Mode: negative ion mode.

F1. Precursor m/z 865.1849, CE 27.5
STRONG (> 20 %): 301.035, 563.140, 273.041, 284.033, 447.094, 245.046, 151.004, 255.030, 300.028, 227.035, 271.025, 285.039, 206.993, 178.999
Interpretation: Unassigned.

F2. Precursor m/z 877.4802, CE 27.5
STRONG (> 20 %): 877.480 [C43H73O18- precursor], 255.233 [C16H31O2-], 197.118 [C11H17O3-], 71.014 [C3H3O2-] | WEAK (≤ 20 %): 89.025 [C3H5O3-], 179.108 [C11H15O2-], 99.926, 842.360, 101.024 [C4H5O3-], 397.136 [C15H25O12-], 209.118 [C12H17O3-], 113.024 [C5H5O3-], 97.030 [C5H5O2-], 151.114 [C10H15O-]
Interpretation: Tentative composition C43H73O18-. Estimated probability 0.59.

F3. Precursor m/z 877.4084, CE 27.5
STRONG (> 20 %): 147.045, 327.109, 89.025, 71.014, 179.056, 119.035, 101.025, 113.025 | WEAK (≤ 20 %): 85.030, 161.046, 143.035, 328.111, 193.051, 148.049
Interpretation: Fragments with one fitting formula: 161.046 C6H9O5-, 143.035 C6H7O4-, 119.035 C4H7O4-, 113.025 C5H5O3-, 101.025 C4H5O3-, 89.025 C3H5O3-, 85.030 C4H5O2-, 71.014 C3H3O2-. Possible markers: 113.025 (hexuronic acid or hexose fragment), 89.025 (lactate).

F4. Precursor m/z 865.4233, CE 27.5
STRONG (> 20 %): 88.988 [C2HO4-], 469.333 [C30H45O4-], 125.024 [C6H5O3-], 60.993 [CHO3-] | WEAK (≤ 20 %): 775.428 [C42H63O13-], 99.045 [C5H7O2-], 470.337, 250.942, 101.025 [C4H5O3-], 148.910, 305.089 [C12H17O9-], 483.347 [C31H47O4-], 731.427
Interpretation: Tentative composition C44H65O17-. Estimated probability 0.64.

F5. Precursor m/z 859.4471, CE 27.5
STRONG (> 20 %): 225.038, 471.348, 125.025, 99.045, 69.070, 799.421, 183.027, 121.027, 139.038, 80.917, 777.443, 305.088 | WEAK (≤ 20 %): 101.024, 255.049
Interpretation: Fragments with one fitting formula: 125.025 C6H5O3-, 101.024 C4H5O3-, 99.045 C5H7O2-.

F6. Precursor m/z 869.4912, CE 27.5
STRONG (> 20 %): 307.192 [C18H27O4-], 209.118 [C12H17O3-], 325.202 [C18H29O5-], 171.103 [C9H15O3-], 61.988, 153.092 [C9H13O2-], 543.280 | WEAK (≤ 20 %): 68.996, 289.180, 253.093 [C9H17O8-], 69.076, 71.014 [C3H3O2-], 197.118 [C11H17O3-], 96.960
Interpretation: Tentative composition C45H73O16-. Estimated probability 0.90.

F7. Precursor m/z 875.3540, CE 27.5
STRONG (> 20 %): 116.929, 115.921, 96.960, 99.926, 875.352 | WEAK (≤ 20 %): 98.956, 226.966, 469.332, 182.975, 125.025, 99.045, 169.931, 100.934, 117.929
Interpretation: Fragments with one fitting formula: 125.025 C6H5O3-, 99.045 C5H7O2-.

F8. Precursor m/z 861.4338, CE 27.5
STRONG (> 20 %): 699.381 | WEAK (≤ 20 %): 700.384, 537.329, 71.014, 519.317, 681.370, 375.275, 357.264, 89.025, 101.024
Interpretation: Mass differences fit C6H10O5 to 699.381, C12H20O10 to 537.329. Fragments with one fitting formula: 89.025 C3H5O3-, 71.014 C3H3O2-.

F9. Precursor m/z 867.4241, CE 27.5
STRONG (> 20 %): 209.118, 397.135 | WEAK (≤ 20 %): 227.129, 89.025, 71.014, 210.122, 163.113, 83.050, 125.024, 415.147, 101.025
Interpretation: Fragments with one fitting formula: 163.113 C11H15O-, 89.025 C3H5O3-, 71.014 C3H3O2-.

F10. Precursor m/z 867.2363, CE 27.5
STRONG (> 20 %): 125.025 [C6H5O3-], 289.072 [C15H13O6-], 271.061 [C15H11O5-], 161.046 [C6H9O5-], 99.045 [C5H7O2-], 433.114 [C21H21O10-], 109.030 [C6H5O2-], 137.024 [C7H5O3-] | WEAK (≤ 20 %): 245.082 [C14H13O4-], 253.051 [C15H9O4-], 145.030 [C9H5O2-], 345.156 [C16H25O8-], 101.025 [C4H5O3-], 203.071 [C12H11O3-]
Interpretation: Tentative composition C42H43O20-. Estimated probability 0.84.

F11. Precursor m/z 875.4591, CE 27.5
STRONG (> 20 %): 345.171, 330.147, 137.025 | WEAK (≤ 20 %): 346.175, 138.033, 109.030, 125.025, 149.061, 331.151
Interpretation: Fragments with one fitting formula: 125.025 C6H5O3-, 109.030 C6H5O2-.

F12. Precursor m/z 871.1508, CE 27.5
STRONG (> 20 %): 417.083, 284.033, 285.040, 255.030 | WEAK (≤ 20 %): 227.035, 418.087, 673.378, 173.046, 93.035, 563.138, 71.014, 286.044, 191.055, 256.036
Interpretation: Fragments with one fitting formula: 173.046 C7H9O5-, 93.035 C6H5O-, 71.014 C3H3O2-.

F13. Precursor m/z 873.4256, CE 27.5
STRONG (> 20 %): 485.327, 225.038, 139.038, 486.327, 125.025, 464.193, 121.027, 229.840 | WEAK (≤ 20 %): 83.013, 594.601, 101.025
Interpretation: Fragments with one fitting formula: 125.025 C6H5O3-, 101.025 C4H5O3-.

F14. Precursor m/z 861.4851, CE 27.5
STRONG (> 20 %): 207.103 [C12H15O3-], 255.233 [C16H31O2-], 861.485 [C43H73O17- precursor], 397.136 [C15H25O12-], 225.113 [C12H17O4-], 109.066 [C7H9O-], 71.014 [C3H3O2-], 89.025 [C3H5O3-], 163.113 [C11H15O-] | WEAK (≤ 20 %): 101.025 [C4H5O3-], 97.029 [C5H5O2-], 415.145, 113.025 [C5H5O3-], 256.236
Interpretation: Ion C43H73O17-, likely [M-H]- of C43H74O17; structure open. Estimated probability 0.77.

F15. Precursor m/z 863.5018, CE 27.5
STRONG (> 20 %): 209.119 [C12H17O3-], 255.233 [C16H31O2-], 397.135 [C15H25O12-] | WEAK (≤ 20 %): 71.014 [C3H3O2-], 227.129 [C12H19O4-], 89.025 [C3H5O3-], 101.025 [C4H5O3-], 210.122, 125.025 [C6H5O3-], 415.147 [C15H27O13-], 113.025 [C5H5O3-], 379.124 [C15H23O11-], 83.050 [C5H7O-], 119.035 [C4H7O4-]
Interpretation: Tentative composition C43H75O17-. Estimated probability 0.62.

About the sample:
Study organism: Schisandra chinensis
Instrument: Q Exactive
Project: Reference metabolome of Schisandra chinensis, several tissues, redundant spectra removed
